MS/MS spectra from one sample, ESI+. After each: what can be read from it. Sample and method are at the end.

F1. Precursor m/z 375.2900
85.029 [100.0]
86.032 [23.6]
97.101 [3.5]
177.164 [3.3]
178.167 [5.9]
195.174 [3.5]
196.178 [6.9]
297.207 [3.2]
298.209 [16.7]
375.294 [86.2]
Fragments with one fitting formula: 85.029 C4H5O2+. Ranked ion formulas (unconfirmed): C24H39O3+, score 0.08. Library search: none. RT 6.7 min.

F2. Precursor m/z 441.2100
79.054 [12.4] = C6H7+
91.054 [6.8] = C7H7+
93.070 [15.1] = C7H9+
95.086 [24.0] = C7H11+
105.070 [8.5] = C8H9+
107.086 [86.4] = C8H11+
109.101 [8.3] = C8H13+
119.086 [6.2] = C9H11+
121.101 [20.9] = C9H13+
123.080 [6.5] = C8H11O+
131.085 [12.4] = C10H11+
133.101 [6.6] = C10H13+
135.081 [6.8] = C9H11O+
145.101 [6.4] = C11H13+
149.096 [11.0] = C10H13O+
173.096 [6.7] = C12H13O+
191.070 [18.2] = C11H11O3+
219.065 [8.4] = C12H11O4+
225.128 [6.0] = C16H17O+
237.075 [14.9] = C12H13O5+
267.138 [13.5] = C18H19O2+ (C2H15NaO7 lost)
269.153 [6.5] = C18H21O2+ (C2H13NaO7 lost)
281.154 [8.1] = C19H21O2+ (CH13NaO7 lost)
285.148 [10.1] = C18H21O3+ (C2H13NaO6 lost)
287.164 [8.3] = C18H23O3+ (C2H11NaO6 lost)
295.132 [10.3]
309.147 [13.0]
313.143 [36.3] = C19H21O4+ (CH13NaO5 lost)
327.158 [14.8]
329.139 [6.9]
331.154 [100.0] = C19H23O5+ (CH11NaO4 lost)
337.143 [14.3]
345.170 [13.6] = C20H25O5+ (H9NaO4 lost)
355.154 [39.5]
373.165 [36.0]
391.176 [31.4]
Ion formula probably C20H34NaO9+. This ion alone may not settle the call. RT 6.7 min.

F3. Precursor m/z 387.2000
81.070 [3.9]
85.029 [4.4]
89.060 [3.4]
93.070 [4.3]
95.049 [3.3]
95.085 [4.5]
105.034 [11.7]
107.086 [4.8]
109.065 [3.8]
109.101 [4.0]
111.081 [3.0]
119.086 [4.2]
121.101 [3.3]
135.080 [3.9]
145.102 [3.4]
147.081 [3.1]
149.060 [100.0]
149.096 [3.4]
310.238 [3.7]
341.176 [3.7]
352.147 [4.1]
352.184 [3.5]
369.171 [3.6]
Ranked ion formulas (unconfirmed): C23H31O3S+, score 0.16. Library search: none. RT 6.6 min.

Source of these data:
Source given for the study: environmental samples
Mass spectrometer: Q Exactive
Sample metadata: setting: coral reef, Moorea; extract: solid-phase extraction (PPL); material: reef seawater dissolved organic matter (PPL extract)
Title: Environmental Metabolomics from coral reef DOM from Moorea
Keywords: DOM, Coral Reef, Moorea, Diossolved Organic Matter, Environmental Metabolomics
